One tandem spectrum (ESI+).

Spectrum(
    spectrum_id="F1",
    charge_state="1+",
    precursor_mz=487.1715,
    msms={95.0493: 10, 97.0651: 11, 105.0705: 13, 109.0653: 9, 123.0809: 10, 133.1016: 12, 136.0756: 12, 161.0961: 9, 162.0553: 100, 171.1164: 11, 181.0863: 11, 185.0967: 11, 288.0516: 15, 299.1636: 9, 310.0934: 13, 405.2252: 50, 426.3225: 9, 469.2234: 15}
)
Low-mass fragments fit 171.1164 C13H15+, 133.1016 C10H13+, 123.0809 C8H11O+, 109.0653 C7H9O+, 105.0705 C8H9+, 97.0651 C6H9O+, 95.0493 C6H7O+. Formula: undetermined. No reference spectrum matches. RT 483 s.

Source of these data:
Sample origin: Pseudo-nitzschia delicatissima
Mass spectrometer: Q-Exactive
Study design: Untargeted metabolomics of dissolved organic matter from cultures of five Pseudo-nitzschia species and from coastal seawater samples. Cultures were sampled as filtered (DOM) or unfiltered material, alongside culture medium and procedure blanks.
Extract: filtered (DOM)
Material: culture dissolved organic matter
Project: Pseudonitzschia Metabolomes
Repository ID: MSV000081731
